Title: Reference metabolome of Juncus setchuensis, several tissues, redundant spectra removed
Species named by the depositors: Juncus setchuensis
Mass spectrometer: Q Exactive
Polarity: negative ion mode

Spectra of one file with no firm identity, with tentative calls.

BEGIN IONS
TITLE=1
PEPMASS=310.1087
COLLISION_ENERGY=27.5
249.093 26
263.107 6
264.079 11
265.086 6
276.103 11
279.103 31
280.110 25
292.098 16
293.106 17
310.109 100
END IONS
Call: Composition C18H16NO4-; not identified further.

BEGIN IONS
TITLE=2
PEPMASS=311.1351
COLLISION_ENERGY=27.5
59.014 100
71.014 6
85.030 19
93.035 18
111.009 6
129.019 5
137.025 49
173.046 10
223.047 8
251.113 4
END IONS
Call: By mass alone: 111.009 C5H3O3-, 93.035 C6H5O-, 85.030 C4H5O2-, 71.014 C3H3O2-, 59.014 C2H3O2-.

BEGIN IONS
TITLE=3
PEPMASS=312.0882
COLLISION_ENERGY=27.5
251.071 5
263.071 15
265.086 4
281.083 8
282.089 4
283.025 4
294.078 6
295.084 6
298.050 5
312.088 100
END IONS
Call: Ion C17H14NO5-, likely [M-H]- of C17H15NO5; structure open.

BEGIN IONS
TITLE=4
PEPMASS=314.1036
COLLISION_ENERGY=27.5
223.077 2 C15H11O2-
239.071 3 C15H11O3-
241.087 2 C15H13O3-
251.073 5 C16H11O3-
252.081 2
269.082 4 C16H13O4-
283.098 5
284.105 2
297.102 2 C17H15NO4-•
314.104 100 C17H16NO5- (precursor)
END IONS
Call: Ion C17H16NO5-, likely [M-H]- of C17H17NO5; structure open.

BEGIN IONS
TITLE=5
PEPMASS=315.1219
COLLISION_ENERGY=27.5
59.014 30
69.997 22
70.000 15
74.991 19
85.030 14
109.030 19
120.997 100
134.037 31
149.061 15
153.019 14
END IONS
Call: By mass alone: 109.030 C6H5O2-, 85.030 C4H5O2-, 59.014 C2H3O2-.

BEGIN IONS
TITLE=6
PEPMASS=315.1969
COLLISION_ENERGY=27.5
59.014 3 C2H3O2-
119.087 10 C9H11-
131.087 4 C10H11-
137.097 4 C9H13O-
201.020 4
253.196 3 C19H25-
271.207 9 C19H27O-
287.130 11
300.028 4
315.196 100 C20H27O3- (precursor)
END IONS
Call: Ion C20H27O3-, likely [M-H]- of C20H28O3; structure open.
Candidates for C20H28O3 [M-H]-, with the chance of each: 5,6-epoxyretinoate, CC(C=CC12OC1(C)CCCC2(C)C)=CC=CC(C)=CC(=O)O: 0.30 | CC(C=CC1=C(C)CC(O)CC1(C)C)=CC=CC(C)=CC(=O)O: 0.17 | CC(C=CC=C(C)C1C=C2C(C)(C)CCCC2(C)O1)=CC(=O)O: 0.15 | hydroxyretinoate, CC(C=CC1=C(C)C(O)CCC1(C)C)=CC=CC(C)=CC(=O)O: 0.13 | not listed: 0.25

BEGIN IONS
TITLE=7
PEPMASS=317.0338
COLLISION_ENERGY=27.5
117.035 12 C8H5O-
119.050 67 C8H7O-
120.054 3
145.030 100 C9H5O2-
146.033 5
163.040 24 C9H7O3-
170.997 4
237.077 100 C12H13O5-
238.080 5
317.034 55 C12H13O8S- (precursor)
END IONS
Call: Ion formula probably C12H13O8S-.

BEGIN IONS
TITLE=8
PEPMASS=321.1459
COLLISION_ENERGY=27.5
59.014 48 C2H3O2-
71.014 35 C3H3O2-
89.025 17 C3H5O3-
96.960 50
101.025 23 C4H5O3-
113.025 14 C5H5O3-
134.061 17 C8H8NO-
140.072 29 C7H10NO2-
303.135 100 C16H19N2O4-
321.149 24 C16H21N2O5- (precursor)
END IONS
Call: Ion formula probably C16H21N2O5-.

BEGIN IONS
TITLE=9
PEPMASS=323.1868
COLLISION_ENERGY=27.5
59.014 21 C2H3O2-
95.050 30 C6H7O-
97.066 21 C6H9O-
125.097 26 C8H13O-
185.119 21 C10H17O3-
209.118 100 C12H17O3-
237.149 30 C14H21O3-
287.165 23 C18H23O3-
305.177 31 C18H25O4-
323.186 35 C18H27O5- (precursor)
END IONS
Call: Tentatively the lipid FA 18:4;O3 (C18H28O5, [M-H]-).

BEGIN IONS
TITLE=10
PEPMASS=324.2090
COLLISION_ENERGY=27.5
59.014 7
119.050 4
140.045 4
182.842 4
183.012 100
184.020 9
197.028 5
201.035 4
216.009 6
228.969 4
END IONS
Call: Probably not a sample metabolite as such: copper adduct ion, CuC16H37O2-.

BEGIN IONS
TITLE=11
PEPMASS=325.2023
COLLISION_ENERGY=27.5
59.014 20 C2H3O2-
111.082 39 C7H11O-
123.082 17 C8H11O-
171.103 70 C9H15O3-
185.118 49 C10H17O3-
197.118 24 C11H17O3-
201.113 70 C10H17O4-
213.113 27 C11H17O4-
289.181 15 C18H25O3-
325.202 100 C18H29O5- (precursor)
END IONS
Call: Tentatively the lipid FA 18:3;O3 (C18H30O5, [M-H]-).

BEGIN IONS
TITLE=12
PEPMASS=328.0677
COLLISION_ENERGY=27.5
57.035 16 C3H5O-
71.014 7 C3H3O2-
83.014 8 C4H3O2-
85.030 100 C4H5O2-
111.009 20 C5H3O3-
122.025 28 C6H4NO2-
122.038 8
129.020 36 C5H5O4-
134.047 84
205.035 17 C7H9O7-
END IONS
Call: Ion formula probably C13H14NO9-.

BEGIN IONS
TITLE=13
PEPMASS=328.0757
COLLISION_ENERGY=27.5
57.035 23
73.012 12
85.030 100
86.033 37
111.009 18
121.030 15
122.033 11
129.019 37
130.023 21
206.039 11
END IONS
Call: By mass alone: 129.019 C5H5O4-, 111.009 C5H3O3-, 85.030 C4H5O2-, 57.035 C3H5O-.

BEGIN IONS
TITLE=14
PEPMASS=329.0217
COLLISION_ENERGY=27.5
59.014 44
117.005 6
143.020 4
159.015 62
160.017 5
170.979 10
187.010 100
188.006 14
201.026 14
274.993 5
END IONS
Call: By mass alone: 59.014 C2H3O2-. Ranked ion formulas (unconfirmed): C8H14N2O8PS- 0.23; C13H8F3N2O3S- 0.08.

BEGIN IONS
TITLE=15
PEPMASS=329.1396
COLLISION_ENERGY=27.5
150.033 13 C8H6O3-•
159.046 35 C10H7O2-
160.053 89 C10H8O2-•
161.061 35 C10H9O2-
164.048 15 C9H8O3-•
175.077 65 C11H11O2-
177.056 18 C10H9O3-
178.064 19 C10H10O3-•
285.041 28
329.139 100 C19H21O5- (precursor)
END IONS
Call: [M-H]- of C19H22O5; a weak lead is Imperanene, COc1cc(C=CC(CO)Cc2ccc(O)c(OC)c2)ccc1O or something close to it.
Candidates for C19H22O5 [M-H]-, with the chance of each: Imperanene, COc1cc(C=CC(CO)Cc2ccc(O)c(OC)c2)ccc1O: 0.35 | not listed: 0.65

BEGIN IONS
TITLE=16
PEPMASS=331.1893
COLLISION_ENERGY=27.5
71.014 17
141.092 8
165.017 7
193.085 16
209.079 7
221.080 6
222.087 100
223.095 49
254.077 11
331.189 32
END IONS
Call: By mass alone: 141.092 C8H13O2-, 71.014 C3H3O2-.

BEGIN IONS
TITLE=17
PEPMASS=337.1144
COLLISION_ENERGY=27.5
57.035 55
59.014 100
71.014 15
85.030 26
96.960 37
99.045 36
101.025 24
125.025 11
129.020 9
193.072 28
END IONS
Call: By mass alone: 129.020 C5H5O4-, 125.025 C6H5O3-, 101.025 C4H5O3-, 99.045 C5H7O2-, 85.030 C4H5O2-, 71.014 C3H3O2-, 59.014 C2H3O2-, 57.035 C3H5O-.

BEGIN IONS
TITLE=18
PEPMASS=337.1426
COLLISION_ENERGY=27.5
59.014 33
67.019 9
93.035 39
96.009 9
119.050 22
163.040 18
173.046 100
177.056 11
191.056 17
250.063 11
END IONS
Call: Ranked ion formulas (unconfirmed): C14H26O7P- 0.82. If right, neutral C14H27O7P, [M-H]-. Under C14H26O7P-: assigned ions: 177.056 C10H9O3-, 163.040 C9H7O3-, 119.050 C8H7O-, 93.035 C6H5O-, 67.019 C4H3O-, 59.014 C2H3O2-.

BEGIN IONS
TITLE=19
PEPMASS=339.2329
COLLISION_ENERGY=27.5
163.113 100 C11H15O-
164.116 5
339.233 62 C23H31O2- (precursor)
END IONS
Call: [M-H]- of C23H32O2, probably 2,2`-Methylenebis(6-tert-butyl-p-cresol), Cc1cc(Cc2cc(C)cc(C(C)(C)C)c2O)c(O)c(C(C)(C)C)c1.
Candidates for C23H32O2 [M-H]-, with the chance of each: 2,2`-Methylenebis(6-tert-butyl-p-cresol), Cc1cc(Cc2cc(C)cc(C(C)(C)C)c2O)c(O)c(C(C)(C)C)c1: 0.88 | not listed: 0.12

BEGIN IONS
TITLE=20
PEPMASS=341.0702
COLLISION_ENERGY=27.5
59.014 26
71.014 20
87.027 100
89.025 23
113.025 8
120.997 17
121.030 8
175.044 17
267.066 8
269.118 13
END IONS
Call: Ranked ion formulas (unconfirmed): C15H17O7S- 0.87. If right, neutral C15H18O7S, [M-H]-. Under C15H17O7S-: fragment formulas: 175.044 C7H11O3S-, 121.030 C7H5O2-, 120.997 C3H5O3S-, 113.025 C5H5O3-, 89.025 C3H5O3-, 87.027 C4H7S-, 71.014 C3H3O2-, 59.014 C2H3O2-.

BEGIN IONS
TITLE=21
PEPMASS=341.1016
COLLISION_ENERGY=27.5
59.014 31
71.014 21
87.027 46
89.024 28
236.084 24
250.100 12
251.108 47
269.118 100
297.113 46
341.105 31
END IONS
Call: Losses from the precursor: CO2 to 297.113. By mass alone: 89.024 C3H5O3-, 71.014 C3H3O2-, 59.014 C2H3O2-.

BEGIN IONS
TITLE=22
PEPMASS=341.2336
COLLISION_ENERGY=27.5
59.014 8 C2H3O2-
71.014 5 C3H3O2-
84.022 9
89.024 5 C3H5O3-
97.066 10 C6H9O-
171.103 18 C9H15O3-
193.124 15 C12H17O2-
225.150 21 C13H21O3-
243.161 8 C13H23O4-
341.233 100 C19H33O5- (precursor)
END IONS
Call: Tentatively the lipid FA 18:2;O3 methyl ester (C19H34O5, [M-H]-).

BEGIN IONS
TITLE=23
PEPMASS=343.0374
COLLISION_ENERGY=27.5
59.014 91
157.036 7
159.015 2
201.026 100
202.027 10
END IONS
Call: By mass alone: 59.014 C2H3O2-. Ranked ion formulas (unconfirmed): C14H10F3N2O3S- 0.37.

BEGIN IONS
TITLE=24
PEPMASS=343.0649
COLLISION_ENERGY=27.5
59.014 10 C2H3O2-
96.960 9 HO4S-
125.097 9
171.103 6
193.124 8
201.114 14
225.150 9
263.108 100 C18H15O2-
264.112 12
343.065 30 C18H15O5S- (precursor)
END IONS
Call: Ion C18H15O5S-, likely [M-H]- of C18H16O5S; structure open.

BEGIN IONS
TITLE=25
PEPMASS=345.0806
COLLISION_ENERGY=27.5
79.957 24
80.965 6 HO3S-
263.108 14 C18H15O2-
264.111 2
265.123 100 C18H17O2-
266.127 12
290.972 2
345.080 66 C18H17O5S- (precursor)
END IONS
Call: [M-H]- of C18H18O5S; best candidate, uncertain: CC12CCc3c(ccc4cc(OS(=O)(=O)O)ccc34)C1CCC2=O.
Candidates for C18H18O5S [M-H]-, with the chance of each: CC12CCc3c(ccc4cc(OS(=O)(=O)O)ccc34)C1CCC2=O: 0.60 | not listed: 0.40

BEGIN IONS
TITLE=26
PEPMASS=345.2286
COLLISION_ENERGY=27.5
57.035 7 C3H5O-
85.030 22 C4H5O2-
111.009 8 C5H3O3-
115.077 5 C6H11O2-
129.020 9 C5H5O4-
183.139 6 C11H19O2-
205.036 5
211.134 29 C12H19O3-
229.145 25 C12H21O4-
345.228 100 C18H33O6- (precursor)
END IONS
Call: Tentatively the lipid FA 18:1;O4 (C18H34O6, [M-H]-).

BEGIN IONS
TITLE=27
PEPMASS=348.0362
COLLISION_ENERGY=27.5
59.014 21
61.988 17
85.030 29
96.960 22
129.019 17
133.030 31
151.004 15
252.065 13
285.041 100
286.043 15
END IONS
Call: Ranked ion formulas (unconfirmed): C15H10NO9- 0.72. Under C15H10NO9-: main product ions: 133.030 C8H5O2-, 129.019 C5H5O4-, 59.014 C2H3O2-.

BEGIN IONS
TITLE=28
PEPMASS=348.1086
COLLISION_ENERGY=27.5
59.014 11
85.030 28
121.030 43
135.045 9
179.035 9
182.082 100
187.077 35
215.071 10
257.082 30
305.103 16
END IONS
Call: Losses from the precursor: HNCO to 305.103. Ranked ion formulas (unconfirmed): C17H18NO7- 0.67. If right, neutral C17H19NO7, [M-H]-. Under C17H18NO7-: fragment formulas: 305.103 C16H17O6-, 257.082 C15H13O4-, 215.071 C13H11O3-, 187.077 C12H11O2-, 182.082 C9H12NO3-, 179.035 C9H7O4-, 135.045 C8H7O2-, 121.030 C7H5O2-, 85.030 C4H5O2-, 59.014 C2H3O2-.

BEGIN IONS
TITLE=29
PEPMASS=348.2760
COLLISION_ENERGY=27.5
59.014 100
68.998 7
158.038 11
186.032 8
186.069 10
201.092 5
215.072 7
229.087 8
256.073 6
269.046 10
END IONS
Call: Ranked ion formulas (unconfirmed): C18H38NO5- 0.64. Under C18H38NO5-: peaks explained: 68.998 C3HO2-, 59.014 C2H3O2-.

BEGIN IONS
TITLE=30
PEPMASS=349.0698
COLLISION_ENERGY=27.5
59.014 78 C2H3O2-
71.014 68 C3H3O2-
83.014 27 C4H3O2-
85.030 100 C4H5O2-
96.960 49
101.025 51 C4H5O3-
107.051 52 C7H7O-
143.002 32
151.040 47 C8H7O3-
313.049 44 C14H14ClO6-
END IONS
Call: Ion formula probably C14H18ClO8-.

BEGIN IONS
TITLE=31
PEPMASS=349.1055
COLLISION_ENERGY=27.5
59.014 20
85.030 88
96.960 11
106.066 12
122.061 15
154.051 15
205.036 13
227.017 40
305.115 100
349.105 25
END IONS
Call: By mass alone: 154.051 C7H8NO3-, 122.061 C7H8NO-, 106.066 C7H8N-, 85.030 C4H5O2-, 59.014 C2H3O2-.

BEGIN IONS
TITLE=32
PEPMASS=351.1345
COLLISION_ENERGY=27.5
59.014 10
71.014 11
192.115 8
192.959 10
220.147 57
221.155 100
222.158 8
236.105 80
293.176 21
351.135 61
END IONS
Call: By mass alone: 71.014 C3H3O2-, 59.014 C2H3O2-.

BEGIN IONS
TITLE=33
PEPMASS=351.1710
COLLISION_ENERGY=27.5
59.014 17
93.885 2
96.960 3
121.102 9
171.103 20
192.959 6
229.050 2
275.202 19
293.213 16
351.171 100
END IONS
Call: By mass alone: 171.103 C9H15O3-, 121.102 C9H13-, 59.014 C2H3O2-.

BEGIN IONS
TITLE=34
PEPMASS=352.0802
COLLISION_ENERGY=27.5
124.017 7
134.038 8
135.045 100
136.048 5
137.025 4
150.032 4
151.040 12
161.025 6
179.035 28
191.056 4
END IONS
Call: Ranked ion formulas (unconfirmed): C12H19NO9P- 0.70. If right, neutral C12H20NO9P, [M-H]-. Under C12H19NO9P-: fragments: 179.035 C9H7O4-, 161.025 C9H5O3-, 151.040 C8H7O3-, 150.032 C4H9NO3P-, 135.045 C8H7O2-, 124.017 C2H7NO3P-.
